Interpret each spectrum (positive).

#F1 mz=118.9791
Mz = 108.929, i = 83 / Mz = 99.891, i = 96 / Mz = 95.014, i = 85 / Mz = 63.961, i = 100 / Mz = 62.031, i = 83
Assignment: Reads as inorganic or metal-containing ion. Estimated probability 0.65. The spectrum may be mixed. RT = 8.8 min Collision energy 35.

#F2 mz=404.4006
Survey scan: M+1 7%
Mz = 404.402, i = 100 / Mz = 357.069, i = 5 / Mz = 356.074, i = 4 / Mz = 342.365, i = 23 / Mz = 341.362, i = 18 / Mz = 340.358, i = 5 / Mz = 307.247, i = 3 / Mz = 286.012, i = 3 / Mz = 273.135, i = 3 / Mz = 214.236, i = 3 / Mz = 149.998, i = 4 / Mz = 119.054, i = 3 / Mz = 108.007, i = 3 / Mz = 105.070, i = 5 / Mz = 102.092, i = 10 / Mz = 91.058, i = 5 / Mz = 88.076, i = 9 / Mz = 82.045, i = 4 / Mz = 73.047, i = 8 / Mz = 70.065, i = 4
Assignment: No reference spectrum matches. No formula scored well. Small ions: 105.070 C8H9+, 102.092 C5H12NO+, 88.076 C4H10NO+, 70.065 C4H8N+. Often a marker: 70.065 (proline immonium); isomers are possible. RT = 10.4 min Collision energy 35.

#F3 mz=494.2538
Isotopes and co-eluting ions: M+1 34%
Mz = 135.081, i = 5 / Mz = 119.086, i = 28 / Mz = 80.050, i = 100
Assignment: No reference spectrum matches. Candidate ion formulas, none certain: C29H36NO6+ 0.86. Assuming C29H36NO6+: fragments: 135.081 C9H11O+, 119.086 C9H11+, 80.050 C5H6N+. RT = 9.7 min Collision energy 35.

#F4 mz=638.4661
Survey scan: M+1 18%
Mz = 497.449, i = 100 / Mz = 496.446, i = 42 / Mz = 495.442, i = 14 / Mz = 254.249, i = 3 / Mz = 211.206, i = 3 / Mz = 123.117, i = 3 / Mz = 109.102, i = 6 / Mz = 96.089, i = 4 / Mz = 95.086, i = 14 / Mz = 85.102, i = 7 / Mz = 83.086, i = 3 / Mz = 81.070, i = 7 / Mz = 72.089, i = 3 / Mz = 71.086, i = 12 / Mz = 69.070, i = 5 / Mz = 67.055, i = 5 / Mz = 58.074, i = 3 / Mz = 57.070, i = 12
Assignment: Ion formula probably C33H67NO8P+. The selected precursor is its M+2 isotope peak. Estimated probability 0.73. RT = 11.3 min Collision energy 35.

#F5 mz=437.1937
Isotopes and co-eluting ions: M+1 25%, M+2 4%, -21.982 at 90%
Mz = 437.195, i = 100, id = precursor / Mz = 392.256, i = 1 / Mz = 374.245, i = 1 / Mz = 308.199, i = 1, id = C18H28O4+• / Mz = 303.121, i = 2, id = C15H20NaO5+
Assignment: Ion formula probably C24H30NaO6+. This scan alone may not settle the call. Estimated probability 0.70. RT = 9.9 min Collision energy 35.
Chance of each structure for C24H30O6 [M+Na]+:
- CCc1ccc(C2OC3COC(c4ccc(CC)cc4)OC3C(C(O)CO)O2)cc1: 0.10
- Dimethyldibenzylidene sorbitol, Cc1ccc(C2OC3COC(c4ccc(C)c(C)c4)OC3C(C(O)CO)O2)cc1C: 0.04
- something else: 0.86

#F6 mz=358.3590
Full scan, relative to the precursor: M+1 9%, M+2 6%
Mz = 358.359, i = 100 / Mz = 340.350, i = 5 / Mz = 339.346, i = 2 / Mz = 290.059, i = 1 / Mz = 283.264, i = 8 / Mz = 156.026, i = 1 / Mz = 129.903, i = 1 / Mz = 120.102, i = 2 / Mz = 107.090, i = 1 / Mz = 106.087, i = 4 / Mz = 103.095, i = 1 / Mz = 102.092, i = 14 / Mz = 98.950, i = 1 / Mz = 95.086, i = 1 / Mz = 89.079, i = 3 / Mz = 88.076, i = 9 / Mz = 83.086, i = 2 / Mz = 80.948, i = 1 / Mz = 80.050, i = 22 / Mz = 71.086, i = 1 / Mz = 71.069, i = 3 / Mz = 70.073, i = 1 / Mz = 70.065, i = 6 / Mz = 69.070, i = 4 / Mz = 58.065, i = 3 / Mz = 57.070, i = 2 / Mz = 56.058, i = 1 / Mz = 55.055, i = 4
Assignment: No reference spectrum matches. No formula scored well. Losses from the precursor: H2O to 340.350. Small ions: 120.102 C5H14NO2+, 106.087 C4H12NO2+, 102.092 C5H12NO+, 88.076 C4H10NO+, 83.086 C6H11+, 80.050 C5H6N+, 71.086 C5H11+, 70.065 C4H8N+, 69.070 C5H9+, 58.065 C3H8N+, 57.070 C4H9+, 55.055 C4H7+. Often a marker: 70.065 (proline immonium); isomers are possible. RT = 10.2 min Collision energy 35.

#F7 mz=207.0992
Mz = 167.091, i = 36 / Mz = 161.060, i = 50 / Mz = 149.097, i = 41, id = C10H13O+ / Mz = 137.097, i = 41, id = C9H13O+ / Mz = 123.081, i = 64, id = C8H11O+ / Mz = 121.065, i = 51, id = C8H9O+ / Mz = 119.086, i = 100, id = C9H11+ / Mz = 109.101, i = 45, id = C8H13+ / Mz = 105.070, i = 71, id = C8H9+ / Mz = 98.960, i = 81 / Mz = 95.086, i = 37, id = C7H11+ / Mz = 81.070, i = 67, id = C6H9+ / Mz = 80.948, i = 97 / Mz = 78.068, i = 35 / Mz = 73.065, i = 90, id = C4H9O+ / Mz = 69.070, i = 82, id = C5H9+ / Mz = 59.049, i = 48, id = C3H7O+
Assignment: Ion formula probably C10H16NaO3+. This ion alone may not settle the call. Estimated probability 0.86. The spectrum may be mixed. RT = 9.0 min Collision energy 35.

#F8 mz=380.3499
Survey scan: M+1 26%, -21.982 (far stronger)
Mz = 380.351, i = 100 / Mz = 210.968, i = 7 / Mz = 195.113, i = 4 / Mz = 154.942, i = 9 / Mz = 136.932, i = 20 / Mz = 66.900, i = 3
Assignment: Composition C22H47NNaO2+; not identified further. This ion alone may not settle the call. RT = 10.4 min Collision energy 35.

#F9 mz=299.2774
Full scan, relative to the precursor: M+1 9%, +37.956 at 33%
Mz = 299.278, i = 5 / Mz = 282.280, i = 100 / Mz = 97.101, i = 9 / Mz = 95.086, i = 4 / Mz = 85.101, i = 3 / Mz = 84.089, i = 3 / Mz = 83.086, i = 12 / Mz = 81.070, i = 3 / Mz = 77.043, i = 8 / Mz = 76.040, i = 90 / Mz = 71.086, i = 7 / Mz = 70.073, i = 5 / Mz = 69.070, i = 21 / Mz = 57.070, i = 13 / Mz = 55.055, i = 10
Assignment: Ion C18H36NO2+, likely [M+H]+ of C18H35NO2; structure open. The selected precursor is its M+1 isotope peak. Estimated probability 0.80. RT = 10.2 min Collision energy 35.

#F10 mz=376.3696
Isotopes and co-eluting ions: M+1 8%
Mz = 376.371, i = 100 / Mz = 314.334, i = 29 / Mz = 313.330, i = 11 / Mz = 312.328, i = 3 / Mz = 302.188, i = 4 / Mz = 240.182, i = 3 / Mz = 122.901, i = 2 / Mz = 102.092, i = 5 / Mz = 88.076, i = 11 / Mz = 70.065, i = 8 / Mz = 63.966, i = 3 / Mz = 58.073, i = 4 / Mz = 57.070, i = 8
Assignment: Ion formula probably C22H48NO3+. The selected precursor is its M+2 isotope peak. RT = 10.1 min Collision energy 35.

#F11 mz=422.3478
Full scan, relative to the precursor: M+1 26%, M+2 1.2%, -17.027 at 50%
Mz = 387.312, i = 100, id = C22H43O5+ / Mz = 313.275, i = 68, id = C19H37O3+ / Mz = 285.815, i = 4 / Mz = 239.238, i = 13 / Mz = 220.874, i = 5 / Mz = 131.071, i = 16, id = C6H11O3+ / Mz = 109.102, i = 9, id = C8H13+ / Mz = 99.126, i = 5 / Mz = 95.086, i = 19, id = C7H11+ / Mz = 90.992, i = 4 / Mz = 86.021, i = 5 / Mz = 85.101, i = 15, id = C6H13+ / Mz = 83.086, i = 6, id = C6H11+ / Mz = 81.070, i = 10, id = C6H9+ / Mz = 75.044, i = 28, id = C3H7O2+ / Mz = 71.086, i = 15, id = C5H11+ / Mz = 69.070, i = 11, id = C5H9+ / Mz = 67.055, i = 6, id = C5H7+ / Mz = 58.910, i = 4 / Mz = 57.070, i = 23, id = C4H9+ / Mz = 57.034, i = 30, id = C3H5O+
Assignment: Tentatively [3-(2,3-dihydroxypropoxy)-2-hydroxypropyl] hexadecanoate, CCCCCCCCCCCCCCCC(=O)OCC(O)COCC(O)CO or a related isomer (C22H44O6, [M+NH4]+). Likely class: Glycerolipids. Estimated probability 0.52. RT = 11.5 min Collision energy 35.
Chance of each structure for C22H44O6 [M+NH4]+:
- [3-(2,3-dihydroxypropoxy)-2-hydroxypropyl] hexadecanoate, CCCCCCCCCCCCCCCC(=O)OCC(O)COCC(O)CO: 0.42
- CC(C)CCCCCCCCCCCCC(=O)OCC(O)COCC(O)CO: 0.05
- CCCCCCCCCCCCCCCC(=O)OC(CO)COCC(O)CO (in silico): 0.05
- [2-(2,3-dihydroxypropoxy)-3-hydroxypropyl] hexadecanoate, CCCCCCCCCCCCCCCC(=O)OCC(CO)OCC(O)CO: 0.04
- something else: 0.44

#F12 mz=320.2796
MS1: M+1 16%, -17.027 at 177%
Mz = 285.244, i = 100, id = C17H33O3+ / Mz = 279.058, i = 35 / Mz = 211.206, i = 34, id = C14H27O+ / Mz = 150.010, i = 28 / Mz = 150.000, i = 55 / Mz = 149.992, i = 35 / Mz = 149.964, i = 37 / Mz = 95.086, i = 46, id = C7H11+ / Mz = 85.101, i = 30, id = C6H13+ / Mz = 77.871, i = 31 / Mz = 74.890, i = 31 / Mz = 71.086, i = 66, id = C5H11+ / Mz = 65.084, i = 32 / Mz = 57.070, i = 71, id = C4H9+ / Mz = 55.009, i = 31
Assignment: A weak lead: MG 14:0, C17H34O4, [M+NH4]+. Estimated probability 0.67. RT = 11.0 min Collision energy 35.

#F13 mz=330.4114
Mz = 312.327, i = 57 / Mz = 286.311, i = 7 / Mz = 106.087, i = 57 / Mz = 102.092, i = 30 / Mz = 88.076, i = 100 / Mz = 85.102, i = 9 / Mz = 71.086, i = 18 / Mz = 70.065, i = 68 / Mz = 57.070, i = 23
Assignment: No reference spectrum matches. No formula scored well. Small ions: 106.087 C4H12NO2+, 102.092 C5H12NO+, 88.076 C4H10NO+, 85.102 C6H13+, 71.086 C5H11+, 70.065 C4H8N+, 57.070 C4H9+. Often a marker: 70.065 (proline immonium); isomers are possible. The spectrum may be mixed. RT = 10.1 min Collision energy 35.

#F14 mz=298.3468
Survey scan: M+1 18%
Mz = 298.348, i = 100, id = precursor / Mz = 270.065, i = 1 / Mz = 233.001, i = 1 / Mz = 196.835, i = 1 / Mz = 120.844, i = 1 / Mz = 105.008, i = 1 / Mz = 102.019, i = 1 / Mz = 85.101, i = 1, id = C6H13+ / Mz = 84.024, i = 1 / Mz = 81.070, i = 1 / Mz = 80.919, i = 1 / Mz = 71.086, i = 3, id = C5H11+ / Mz = 69.070, i = 1, id = C5H9+ / Mz = 64.035, i = 1 / Mz = 57.070, i = 6, id = C4H9+
Assignment: Composition C20H44N+; not identified further. Likely class: Organonitrogen compounds. This scan alone may not settle the call. Estimated probability 0.97. RT = 10.5 min Collision energy 35.

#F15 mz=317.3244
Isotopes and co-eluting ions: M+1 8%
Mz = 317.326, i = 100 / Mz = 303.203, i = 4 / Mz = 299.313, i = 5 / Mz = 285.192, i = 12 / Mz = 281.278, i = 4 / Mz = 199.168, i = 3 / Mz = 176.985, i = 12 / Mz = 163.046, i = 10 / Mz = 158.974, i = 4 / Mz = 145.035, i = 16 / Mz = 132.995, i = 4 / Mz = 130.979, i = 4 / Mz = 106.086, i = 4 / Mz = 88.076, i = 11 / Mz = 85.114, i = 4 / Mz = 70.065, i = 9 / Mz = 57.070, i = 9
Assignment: Composition C19H42NO2+; not identified further. The selected precursor is its M+1 isotope peak. RT = 10.0 min Collision energy 35.

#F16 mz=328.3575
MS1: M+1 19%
Mz = 328.358, i = 96, id = precursor / Mz = 315.777, i = 3 / Mz = 311.315, i = 9 / Mz = 311.295, i = 14 / Mz = 310.311, i = 7 / Mz = 109.101, i = 4, id = C8H13+ / Mz = 98.984, i = 6 / Mz = 95.086, i = 7, id = C7H11+ / Mz = 85.102, i = 3 / Mz = 81.070, i = 5, id = C6H9+ / Mz = 76.076, i = 5, id = C3H10NO+ / Mz = 71.086, i = 9, id = C5H11+ / Mz = 67.960, i = 3 / Mz = 67.054, i = 4 / Mz = 62.060, i = 100, id = C2H8NO+ / Mz = 58.065, i = 11, id = C3H8N+ / Mz = 57.070, i = 18, id = C4H9+
Assignment: Ion formula probably C21H46NO+. The call may need more than this one scan. Estimated probability 0.83. RT = 10.5 min Collision energy 35.

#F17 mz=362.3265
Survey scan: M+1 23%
Mz = 362.328, i = 100, id = precursor / Mz = 326.823, i = 6 / Mz = 303.118, i = 6 / Mz = 300.291, i = 17, id = C18H38NO2+ / Mz = 268.882, i = 6 / Mz = 256.265, i = 39, id = C16H34NO+ / Mz = 209.817, i = 6 / Mz = 127.162, i = 6 / Mz = 89.048, i = 7 / Mz = 88.076, i = 13, id = C4H10NO+ / Mz = 81.909, i = 6 / Mz = 76.940, i = 6 / Mz = 70.065, i = 9, id = C4H8N+
Assignment: Ion formula probably C20H44NO4+. Estimated probability 0.75. RT = 9.4 min Collision energy 35.

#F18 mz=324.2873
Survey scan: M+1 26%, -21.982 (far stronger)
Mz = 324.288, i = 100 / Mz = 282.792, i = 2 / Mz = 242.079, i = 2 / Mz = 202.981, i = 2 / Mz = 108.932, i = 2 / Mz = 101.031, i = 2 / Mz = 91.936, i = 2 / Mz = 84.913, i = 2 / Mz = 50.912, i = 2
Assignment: Ion formula probably C18H39NNaO2+. This ion alone may not settle the call. RT = 9.8 min Collision energy 35.

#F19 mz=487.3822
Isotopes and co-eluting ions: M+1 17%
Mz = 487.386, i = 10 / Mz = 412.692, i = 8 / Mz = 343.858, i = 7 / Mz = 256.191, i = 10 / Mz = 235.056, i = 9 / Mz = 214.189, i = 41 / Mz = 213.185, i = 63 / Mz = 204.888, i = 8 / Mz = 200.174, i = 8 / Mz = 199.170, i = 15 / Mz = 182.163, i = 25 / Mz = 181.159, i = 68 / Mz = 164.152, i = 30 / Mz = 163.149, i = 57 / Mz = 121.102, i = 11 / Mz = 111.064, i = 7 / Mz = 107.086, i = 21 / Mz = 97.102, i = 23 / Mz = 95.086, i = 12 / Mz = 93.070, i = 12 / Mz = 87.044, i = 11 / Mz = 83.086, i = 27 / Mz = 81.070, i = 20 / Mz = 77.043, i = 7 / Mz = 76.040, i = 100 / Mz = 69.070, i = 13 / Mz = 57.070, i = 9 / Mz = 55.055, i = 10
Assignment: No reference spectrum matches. No formula scored well. Small ions: 163.149 C12H19+, 121.102 C9H13+, 107.086 C8H11+, 97.102 C7H13+, 95.086 C7H11+, 93.070 C7H9+, 87.044 C4H7O2+, 83.086 C6H11+, 81.070 C6H9+, 76.040 C2H6NO2+, 69.070 C5H9+, 57.070 C4H9+, 55.055 C4H7+. RT = 10.6 min Collision energy 35.

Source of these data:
Organism: Vibrio cholerae
Instrument: Thermo Fusion Orbitrap
Run details: material: bacterial cells; method: rp pos; strain: N16961 background; sample source: Bacterial origin; factor: mutanat
Study: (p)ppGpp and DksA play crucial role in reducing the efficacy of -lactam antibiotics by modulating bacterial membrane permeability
